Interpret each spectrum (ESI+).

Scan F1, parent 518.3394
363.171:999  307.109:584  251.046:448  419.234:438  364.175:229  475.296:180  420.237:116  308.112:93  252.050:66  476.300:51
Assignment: Tentative composition C30H49NO4P+. Confidence 0.70. It comes off at 6.4 min.
Assigned peaks: m/z 251.046 C12H12O4P+; m/z 307.109 C16H20O4P+; m/z 363.171 C20H28O4P+; m/z 419.234 C24H36O4P+ (loss of C6H13N); m/z 475.296 C28H44O4P+ (loss of C2H5N)

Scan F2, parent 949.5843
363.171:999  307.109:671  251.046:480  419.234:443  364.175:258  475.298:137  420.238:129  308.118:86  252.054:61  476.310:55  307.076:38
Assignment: Tentative composition C56H87O8P2+. Confidence 0.68. It comes off at 6.4 min.
Ranked candidates for C28H43O4P [2M+H]+: 30% bis(2,4-ditert-butylphenyl) hydrogen phosphate, CC(C)(C)c1ccc(OP(=O)(O)Oc2ccc(C(C)(C)C)cc2C(C)(C)C)c(C(C)(C)C)c1; 70% something else
Assigned peaks: m/z 251.046 C12H12O4P+; m/z 307.109 C16H20O4P+; m/z 363.171 C20H28O4P+

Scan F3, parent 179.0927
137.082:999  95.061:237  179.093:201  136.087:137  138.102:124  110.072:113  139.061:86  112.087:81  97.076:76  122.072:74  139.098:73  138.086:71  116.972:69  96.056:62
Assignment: Ion C8H11N4O+, likely [M+H]+ of C8H10N4O; structure open. Confidence 0.84. It comes off at 6.5 min.
Assigned peaks: m/z 95.061 C5H7N2+ (loss of C3H4N2O); m/z 96.056 C4H6N3+ (loss of C4H5NO); m/z 97.076 C5H9N2+ (loss of C3H2N2O); m/z 110.072 C5H8N3+ (loss of C3H3NO); m/z 112.087 C5H10N3+ (loss of C3HNO); m/z 122.072 C6H8N3+ (loss of C2H3NO); m/z 136.087 C7H10N3+ (loss of HNCO); m/z 137.082 C6H9N4+ (loss of C2H2O); m/z 139.061 C5H7N4O+ (loss of C3H4); m/z 179.093 C8H11N4O+ (precursor)

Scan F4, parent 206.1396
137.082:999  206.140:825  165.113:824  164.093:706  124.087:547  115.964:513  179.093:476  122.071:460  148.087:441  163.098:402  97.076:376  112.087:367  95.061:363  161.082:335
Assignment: Tentative composition C10H16N5+. Confidence 0.68. It comes off at 6.5 min.
Assigned peaks: m/z 95.061 C5H7N2+; m/z 97.076 C5H9N2+; m/z 112.087 C5H10N3+ (loss of C5H6N2); m/z 122.071 C6H8N3+ (loss of C4H8N2); m/z 124.087 C6H10N3+ (loss of C4H6N2); m/z 137.082 C6H9N4+ (loss of C4H7N); m/z 148.087 C8H10N3+ (loss of C2H6N2); m/z 161.082 C8H9N4+ (loss of C2H7N); m/z 163.098 C8H11N4+ (loss of C2H5N); m/z 164.093 C7H10N5+ (loss of C3H6); m/z 165.113 C8H13N4+ (loss of C2H3N); m/z 206.140 C10H16N5+ (precursor)

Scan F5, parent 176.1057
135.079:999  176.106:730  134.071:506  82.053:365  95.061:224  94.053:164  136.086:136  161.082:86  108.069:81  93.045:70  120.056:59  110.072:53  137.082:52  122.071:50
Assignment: Fragments with one fitting formula: 161.082 C8H9N4+, 137.082 C6H9N4+, 136.086 C7H10N3+, 134.071 C7H8N3+, 122.071 C6H8N3+, 120.056 C6H6N3+. It comes off at 6.5 min.

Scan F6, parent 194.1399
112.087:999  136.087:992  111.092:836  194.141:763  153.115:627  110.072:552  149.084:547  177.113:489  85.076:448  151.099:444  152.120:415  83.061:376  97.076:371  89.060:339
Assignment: Composition C9H16N5+; not identified further. It comes off at 6.5 min.

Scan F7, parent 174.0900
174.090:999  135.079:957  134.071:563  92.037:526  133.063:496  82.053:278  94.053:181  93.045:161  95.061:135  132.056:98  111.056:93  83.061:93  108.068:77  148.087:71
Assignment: Fragments with one fitting formula: 134.071 C7H8N3+, 132.056 C7H6N3+, 95.061 C5H7N2+. It comes off at 6.6 min.

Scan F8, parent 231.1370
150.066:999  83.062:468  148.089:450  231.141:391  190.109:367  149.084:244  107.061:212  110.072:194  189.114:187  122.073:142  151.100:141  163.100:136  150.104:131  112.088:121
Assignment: Unknown. It comes off at 6.6 min.

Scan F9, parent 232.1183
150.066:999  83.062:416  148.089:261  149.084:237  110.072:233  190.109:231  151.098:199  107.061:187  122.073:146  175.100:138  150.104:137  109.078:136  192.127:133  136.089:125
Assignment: Tentative composition C11H14N5O+. Another ion of the same compound would help confirm this. Confidence 0.82. It comes off at 6.6 min.
Assigned peaks: m/z 107.061 C6H7N2+; m/z 110.072 C5H8N3+; m/z 122.073 C8H10O+•; m/z 149.084 C9H11NO+•; m/z 150.066 C7H8N3O+ (loss of C4H6N2); m/z 151.098 C7H11N4+ (loss of C4H3NO); m/z 190.109 C9H12N5+ (loss of C2H2O)

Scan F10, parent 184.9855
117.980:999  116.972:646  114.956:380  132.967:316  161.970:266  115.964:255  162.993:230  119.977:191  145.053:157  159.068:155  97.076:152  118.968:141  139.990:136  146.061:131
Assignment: Reads as inorganic or metal-containing ion. Confidence 0.80. It comes off at 6.6 min.

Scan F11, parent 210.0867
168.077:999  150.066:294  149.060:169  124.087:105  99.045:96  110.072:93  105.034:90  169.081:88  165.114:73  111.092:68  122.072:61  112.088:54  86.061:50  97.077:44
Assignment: Tentative composition C9H12N3O3+. Confidence 0.85. It comes off at 6.6 min.
Assigned peaks: m/z 86.061 C4H8NO+; m/z 99.045 C5H7O2+; m/z 105.034 C7H5O+; m/z 110.072 C5H8N3+; m/z 111.092 C6H11N2+ (loss of C3HNO3); m/z 112.088 C5H10N3+ (loss of C4H2O3); m/z 122.072 C6H8N3+ (loss of C3H4O3); m/z 124.087 C6H10N3+ (loss of C3H2O3); m/z 150.066 C7H8N3O+ (loss of C2H4O2); m/z 168.077 C7H10N3O2+ (loss of C2H2O)

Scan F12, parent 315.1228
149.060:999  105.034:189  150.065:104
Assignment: [M+H]+ of C18H18O5; probably Diethylene glycol dibenzoate, O=C(OCCOCCOC(=O)c1ccccc1)c1ccccc1 or a near isomer. Confidence 0.89. It comes off at 6.7 min.
Ranked candidates for C18H18O5 [M+H]+: 42% Diethylene glycol dibenzoate, O=C(OCCOCCOC(=O)c1ccccc1)c1ccccc1; 58% something else
Assigned peaks: m/z 105.034 C7H5O+; m/z 149.060 C9H9O2+

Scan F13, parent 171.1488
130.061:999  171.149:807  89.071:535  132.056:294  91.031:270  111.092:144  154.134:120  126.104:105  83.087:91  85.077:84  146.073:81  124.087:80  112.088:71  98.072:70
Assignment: Tentative composition C9H19N2O+. The call may need more than this one scan. It comes off at 6.8 min.

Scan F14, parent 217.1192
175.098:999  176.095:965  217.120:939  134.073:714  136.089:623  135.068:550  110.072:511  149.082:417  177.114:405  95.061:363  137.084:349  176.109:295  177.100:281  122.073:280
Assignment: Tentative composition C10H13N6+. This scan alone may not settle the call. It comes off at 6.8 min.

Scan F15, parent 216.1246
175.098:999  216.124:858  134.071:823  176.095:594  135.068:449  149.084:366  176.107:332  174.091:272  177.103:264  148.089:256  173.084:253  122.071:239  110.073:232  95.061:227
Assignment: Composition C11H14N5+; not identified further. This scan alone may not settle the call. It comes off at 6.8 min.

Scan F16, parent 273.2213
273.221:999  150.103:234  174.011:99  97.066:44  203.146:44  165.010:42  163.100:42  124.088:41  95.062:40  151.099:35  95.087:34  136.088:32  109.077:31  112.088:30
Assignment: Tentative composition C19H29O+. This scan alone may not settle the call. It comes off at 6.8 min.

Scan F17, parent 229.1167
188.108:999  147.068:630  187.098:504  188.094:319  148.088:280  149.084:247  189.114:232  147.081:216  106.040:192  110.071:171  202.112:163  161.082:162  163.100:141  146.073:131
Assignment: Fragments with one fitting formula: 161.082 C8H9N4+, 110.071 C5H8N3+. Often a marker: 110.071 (histidine immonium); isomers are possible. It comes off at 6.8 min.

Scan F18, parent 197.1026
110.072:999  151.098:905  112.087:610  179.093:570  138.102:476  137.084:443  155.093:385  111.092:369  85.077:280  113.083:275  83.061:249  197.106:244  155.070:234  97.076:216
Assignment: Ion C8H13N4O2+, likely [M+H]+ of C8H12N4O2; structure open. Confidence 0.84. It comes off at 6.9 min.
Ranked candidates for C8H12N4O2 [M+H]+: 9% 2-acetamido-3-(1H-imidazol-5-yl)propanamide, CC(=O)NC(Cc1cnc[nH]1)C(N)=O; 6% N-acetyl-2-amino-3-(1H-imidazol-5-yl)propanamide, CC(=O)NC(=O)C(N)Cc1cnc[nH]1; 3% CC(=N)NC(Cc1cnc[nH]1)C(=O)O (in silico); 82% something else
Assigned peaks: m/z 83.061 C4H7N2+; m/z 85.077 C4H9N2+; m/z 97.076 C5H9N2+; m/z 110.072 C5H8N3+ (loss of C3H5NO2); m/z 111.092 C6H11N2+ (loss of C2H2N2O2); m/z 112.087 C5H10N3+ (loss of C3H3NO2); m/z 113.083 C4H9N4+ (loss of C4H4O2); m/z 138.102 C7H12N3+ (loss of CHNO2); m/z 151.098 C7H11N4+ (loss of CH2O2); m/z 155.093 C6H11N4O+ (loss of C2H2O); m/z 179.093 C8H11N4O+ (loss of H2O)

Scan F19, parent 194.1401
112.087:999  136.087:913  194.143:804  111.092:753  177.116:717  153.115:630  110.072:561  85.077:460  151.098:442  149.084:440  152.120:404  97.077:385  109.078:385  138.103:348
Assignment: Tentative formulas, best first: C9H16N5+ (score 0.77, explains 53%). Top candidate: [M+H]+ of C9H15N5. Under C9H16N5+: peaks explained: 151.098 C7H11N4+, 138.103 C7H12N3+, 136.087 C7H10N3+, 112.087 C5H10N3+, 111.092 C6H11N2+, 110.072 C5H8N3+, 85.077 C4H9N2+. It comes off at 6.9 min.

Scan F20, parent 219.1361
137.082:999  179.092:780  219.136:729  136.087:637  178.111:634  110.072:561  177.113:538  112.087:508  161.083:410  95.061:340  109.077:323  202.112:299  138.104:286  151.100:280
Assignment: Tentative composition C10H15N6+. Another ion of the same compound would help confirm this. It comes off at 6.9 min.

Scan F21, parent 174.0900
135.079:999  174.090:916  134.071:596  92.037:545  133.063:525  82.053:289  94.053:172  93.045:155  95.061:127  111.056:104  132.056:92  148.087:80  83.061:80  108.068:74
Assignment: Fragments with one fitting formula: 134.071 C7H8N3+, 132.056 C7H6N3+. It comes off at 7.0 min.

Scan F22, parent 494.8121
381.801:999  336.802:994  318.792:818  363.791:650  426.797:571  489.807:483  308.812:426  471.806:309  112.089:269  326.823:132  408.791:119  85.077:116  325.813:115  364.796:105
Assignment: Reads as inorganic or metal-containing ion. Confidence 0.80. It comes off at 7.0 min.

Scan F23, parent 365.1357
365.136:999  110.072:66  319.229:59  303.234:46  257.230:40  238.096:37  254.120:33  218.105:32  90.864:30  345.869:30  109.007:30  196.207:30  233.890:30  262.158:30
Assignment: Composition C20H22NaO5+; not identified further. Another ion of the same compound would help confirm this. It comes off at 7.1 min.

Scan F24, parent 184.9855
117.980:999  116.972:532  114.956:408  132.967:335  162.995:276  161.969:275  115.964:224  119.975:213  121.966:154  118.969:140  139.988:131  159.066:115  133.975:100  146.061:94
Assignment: Reads as inorganic or metal-containing ion. Confidence 0.80. It comes off at 7.1 min.

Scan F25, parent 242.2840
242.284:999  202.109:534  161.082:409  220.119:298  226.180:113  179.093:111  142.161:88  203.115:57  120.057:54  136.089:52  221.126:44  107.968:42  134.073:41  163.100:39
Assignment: Tentative composition C16H36N+. Some main peaks are unassigned, so the spectrum may be mixed. It comes off at 7.1 min.

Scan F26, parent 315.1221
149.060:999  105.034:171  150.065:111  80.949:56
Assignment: [M+H]+ of C18H18O5; probably Diethylene glycol dibenzoate, O=C(OCCOCCOC(=O)c1ccccc1)c1ccccc1 or a near isomer. Confidence 0.89. It comes off at 7.2 min.
Ranked candidates for C18H18O5 [M+H]+: 42% Diethylene glycol dibenzoate, O=C(OCCOCCOC(=O)c1ccccc1)c1ccccc1; 58% something else
Assigned peaks: m/z 105.034 C7H5O+; m/z 149.060 C9H9O2+

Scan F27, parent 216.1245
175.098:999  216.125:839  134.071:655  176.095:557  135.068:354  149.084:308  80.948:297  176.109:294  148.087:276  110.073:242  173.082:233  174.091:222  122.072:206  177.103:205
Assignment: Tentative composition C11H14N5+. The call may need more than this one scan. It comes off at 7.2 min.

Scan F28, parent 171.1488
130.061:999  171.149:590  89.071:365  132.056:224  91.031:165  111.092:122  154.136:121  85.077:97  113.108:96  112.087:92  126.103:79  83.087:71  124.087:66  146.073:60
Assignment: Tentative composition C9H19N2O+. This scan alone may not settle the call. Some main peaks are unassigned, so the spectrum may be mixed. It comes off at 7.2 min.

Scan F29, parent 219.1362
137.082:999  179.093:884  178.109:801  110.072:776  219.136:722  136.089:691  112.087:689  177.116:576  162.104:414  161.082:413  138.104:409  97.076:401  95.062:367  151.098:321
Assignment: Tentative composition C10H15N6+. Another ion of the same compound would help confirm this. It comes off at 7.2 min.

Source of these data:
Organism listed for the study: Bike
MS platform: Q Exactive
Study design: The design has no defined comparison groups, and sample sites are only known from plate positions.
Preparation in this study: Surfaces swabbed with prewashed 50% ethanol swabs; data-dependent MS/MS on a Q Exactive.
Material: swab of bike, helmet or lock surface
Setting: bike and helmet surfaces
Extract: 50% ethanol swab
Dataset: Wide MS Course Human Habitat Group 1
Repository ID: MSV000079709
